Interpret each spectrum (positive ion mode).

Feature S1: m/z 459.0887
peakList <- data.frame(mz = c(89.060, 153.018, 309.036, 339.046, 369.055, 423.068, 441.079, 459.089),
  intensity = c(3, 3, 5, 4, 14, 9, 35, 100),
  assignment = c("C4H9O2+", "C7H5O4+", "C15H10NaO6+", NA, NA, NA, "C20H18NaO10+ (H2O lost)", "precursor"))
[M+Na]+ of C20H20O11; probably 7-O-Methylmangiferin, COc1cc2c(=O)c3c(O)c(C4OC(CO)C(O)C(O)C4O)c(O)cc3oc2cc1O or a near isomer. Class: Benzopyrans. (p = 0.70). tR 226 s.
Ranked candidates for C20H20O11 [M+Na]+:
14% 7-O-Methylmangiferin, COc1cc2c(=O)c3c(O)c(C4OC(CO)C(O)C(O)C4O)c(O)cc3oc2cc1O
4% Irisxanthone, COc1c(O)ccc2c(=O)c3c(O)c(C4OC(CO)C(O)C(O)C4O)c(O)cc3oc12
82% none of these

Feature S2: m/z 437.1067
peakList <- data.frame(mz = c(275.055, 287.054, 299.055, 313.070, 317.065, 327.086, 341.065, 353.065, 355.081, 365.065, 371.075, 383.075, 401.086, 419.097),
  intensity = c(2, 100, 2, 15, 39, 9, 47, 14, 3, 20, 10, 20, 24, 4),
  assignment = c(NA, "C15H11O6+", NA, "C17H13O6+", "C16H13O7+", "C18H15O6+", "C18H13O7+ (C2H8O4 lost)", "C19H13O7+ (CH8O4 lost)", NA, "C20H13O7+ (H8O4 lost)", NA, "C20H15O8+ (3 H2O lost)", "C20H17O9+ (2 H2O lost)", "C20H19O10+ (H2O lost)"))
Tentatively Homomangiferin, COc1cc2oc3cc(O)c(O)cc3c(=O)c2c(O)c1C1OC(CO)C(O)C(O)C1O or a related isomer (C20H20O11, [M+H]+). (p = 0.51). tR 229 s.
Ranked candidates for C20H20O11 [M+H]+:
20% Irisxanthone, COc1c(O)ccc2c(=O)c3c(O)c(C4OC(CO)C(O)C(O)C4O)c(O)cc3oc12
9% 7-O-Methylmangiferin, COc1cc2c(=O)c3c(O)c(C4OC(CO)C(O)C(O)C4O)c(O)cc3oc2cc1O
4% Homomangiferin, COc1cc2oc3cc(O)c(O)cc3c(=O)c2c(O)c1C1OC(CO)C(O)C(O)C1O
67% none of these

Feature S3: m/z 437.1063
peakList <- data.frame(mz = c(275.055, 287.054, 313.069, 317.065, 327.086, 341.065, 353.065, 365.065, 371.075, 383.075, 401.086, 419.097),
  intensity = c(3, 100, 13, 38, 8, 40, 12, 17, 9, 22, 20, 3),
  assignment = c(NA, "C15H11O6+", NA, "C16H13O7+", "C18H15O6+", "C18H13O7+ (C2H8O4 lost)", "C19H13O7+ (CH8O4 lost)", "C20H13O7+ (H8O4 lost)", "C19H15O8+ (CH6O3 lost)", "C20H15O8+ (3 H2O lost)", "C20H17O9+ (2 H2O lost)", NA))
Tentatively Homomangiferin, COc1cc2oc3cc(O)c(O)cc3c(=O)c2c(O)c1C1OC(CO)C(O)C(O)C1O or a related isomer (C20H20O11, [M+H]+). Class: Benzopyrans. (p = 0.51). tR 230 s.
Ranked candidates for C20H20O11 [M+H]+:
20% Irisxanthone, COc1c(O)ccc2c(=O)c3c(O)c(C4OC(CO)C(O)C(O)C4O)c(O)cc3oc12
9% 7-O-Methylmangiferin, COc1cc2c(=O)c3c(O)c(C4OC(CO)C(O)C(O)C4O)c(O)cc3oc2cc1O
4% Homomangiferin, COc1cc2oc3cc(O)c(O)cc3c(=O)c2c(O)c1C1OC(CO)C(O)C(O)C1O
67% none of these

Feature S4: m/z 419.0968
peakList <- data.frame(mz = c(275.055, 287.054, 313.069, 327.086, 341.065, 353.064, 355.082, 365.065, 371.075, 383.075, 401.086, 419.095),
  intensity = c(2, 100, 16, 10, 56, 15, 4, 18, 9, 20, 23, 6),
  assignment = c(NA, "C15H11O6+", NA, "C18H15O6+ (C2H4O4 lost)", "C18H13O7+ (C2H6O3 lost)", NA, NA, "C20H13O7+ (3 H2O lost)", "C19H15O8+ (CH4O2 lost)", "C20H15O8+ (2 H2O lost)", "C20H17O9+ (H2O lost)", "precursor"))
Tentatively 7-O-Methylmangiferin, COc1cc2c(=O)c3c(O)c(C4OC(CO)C(O)C(O)C4O)c(O)cc3oc2cc1O or a related isomer (C20H20O11, [M+H-H2O]+). Class: Benzopyrans. (p = 0.61). tR 226 s.
Ranked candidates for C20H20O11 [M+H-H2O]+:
35% 7-O-Methylmangiferin, COc1cc2c(=O)c3c(O)c(C4OC(CO)C(O)C(O)C4O)c(O)cc3oc2cc1O
12% Irisxanthone, COc1c(O)ccc2c(=O)c3c(O)c(C4OC(CO)C(O)C(O)C4O)c(O)cc3oc12
4% Homomangiferin, COc1cc2oc3cc(O)c(O)cc3c(=O)c2c(O)c1C1OC(CO)C(O)C(O)C1O
49% none of these

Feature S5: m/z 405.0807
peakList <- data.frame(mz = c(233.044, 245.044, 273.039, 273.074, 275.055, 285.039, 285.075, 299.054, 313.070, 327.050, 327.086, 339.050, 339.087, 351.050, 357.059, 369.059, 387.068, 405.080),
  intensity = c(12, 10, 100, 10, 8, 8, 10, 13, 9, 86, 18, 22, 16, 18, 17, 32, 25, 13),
  assignment = c("C12H9O5+", "C13H9O5+", "C14H9O6+", NA, "C14H11O6+", "C15H9O6+", "C16H13O5+", "C16H11O6+", "C17H13O6+ (C2H4O4 lost)", "C17H11O7+ (C2H6O3 lost)", "C18H15O6+ (CH2O4 lost)", "C18H11O7+ (CH6O3 lost)", NA, "C19H11O7+ (3 H2O lost)", "C18H13O8+ (CH4O2 lost)", NA, NA, "precursor"))
[M+H-H2O]+ of C19H18O11; probably Mangiferin, O=c1c2cc(O)c(O)cc2oc2cc(O)c(C3OC(CO)C(O)C(O)C3O)c(O)c12 or a near isomer. (p = 0.73). tR 226 s.
Ranked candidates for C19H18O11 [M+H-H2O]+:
12% Mangiferin, O=c1c2cc(O)c(O)cc2oc2cc(O)c(C3OC(CO)C(O)C(O)C3O)c(O)c12
5% Isomangiferin, O=c1c2cc(O)c(O)cc2oc2c(C3OC(CO)C(O)C(O)C3O)c(O)cc(O)c12
83% none of these

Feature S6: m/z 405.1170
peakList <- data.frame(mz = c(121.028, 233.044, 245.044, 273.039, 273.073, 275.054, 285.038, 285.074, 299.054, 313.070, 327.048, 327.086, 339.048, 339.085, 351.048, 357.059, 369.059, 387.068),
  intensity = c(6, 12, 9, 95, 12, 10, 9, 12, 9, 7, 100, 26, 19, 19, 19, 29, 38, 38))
The ion is C20H21O9+. This scan alone may not settle the call. tR 227 s.

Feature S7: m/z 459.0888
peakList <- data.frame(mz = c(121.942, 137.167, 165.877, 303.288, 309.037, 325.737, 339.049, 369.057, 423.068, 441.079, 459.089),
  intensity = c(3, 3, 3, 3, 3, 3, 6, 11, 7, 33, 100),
  assignment = c(NA, NA, NA, NA, "C15H10NaO6+", NA, NA, "C17H14NaO8+ (C3H6O3 lost)", NA, "C20H18NaO10+ (H2O lost)", "precursor"))
Tentatively 7-O-Methylmangiferin, COc1cc2c(=O)c3c(O)c(C4OC(CO)C(O)C(O)C4O)c(O)cc3oc2cc1O or a related isomer (C20H20O11, [M+Na]+). (p = 0.69). tR 227 s.
Ranked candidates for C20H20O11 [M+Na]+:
14% 7-O-Methylmangiferin, COc1cc2c(=O)c3c(O)c(C4OC(CO)C(O)C(O)C4O)c(O)cc3oc2cc1O
4% Irisxanthone, COc1c(O)ccc2c(=O)c3c(O)c(C4OC(CO)C(O)C(O)C4O)c(O)cc3oc12
82% none of these

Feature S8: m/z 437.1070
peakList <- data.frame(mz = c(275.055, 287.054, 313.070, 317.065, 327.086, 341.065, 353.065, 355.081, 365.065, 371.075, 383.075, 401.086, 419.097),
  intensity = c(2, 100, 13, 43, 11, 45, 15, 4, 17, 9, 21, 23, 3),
  assignment = c(NA, "C15H11O6+", "C17H13O6+", "C16H13O7+", "C18H15O6+", "C18H13O7+ (C2H8O4 lost)", "C19H13O7+ (CH8O4 lost)", NA, "C20H13O7+ (H8O4 lost)", "C19H15O8+ (CH6O3 lost)", "C20H15O8+ (3 H2O lost)", "C20H17O9+ (2 H2O lost)", NA))
Tentatively Homomangiferin, COc1cc2oc3cc(O)c(O)cc3c(=O)c2c(O)c1C1OC(CO)C(O)C(O)C1O or a related isomer (C20H20O11, [M+H]+). (p = 0.51). tR 227 s.
Ranked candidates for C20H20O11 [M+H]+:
20% Irisxanthone, COc1c(O)ccc2c(=O)c3c(O)c(C4OC(CO)C(O)C(O)C4O)c(O)cc3oc12
9% 7-O-Methylmangiferin, COc1cc2c(=O)c3c(O)c(C4OC(CO)C(O)C(O)C4O)c(O)cc3oc2cc1O
4% Homomangiferin, COc1cc2oc3cc(O)c(O)cc3c(=O)c2c(O)c1C1OC(CO)C(O)C(O)C1O
67% none of these

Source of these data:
Organism: Mangifera indica
Mass spectrometer: Orbitrap Fusion
Study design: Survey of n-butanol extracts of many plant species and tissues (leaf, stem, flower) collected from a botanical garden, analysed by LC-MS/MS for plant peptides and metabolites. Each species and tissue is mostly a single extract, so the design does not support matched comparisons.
Material: stem
Setting: botanical garden, adult live plants
Dataset: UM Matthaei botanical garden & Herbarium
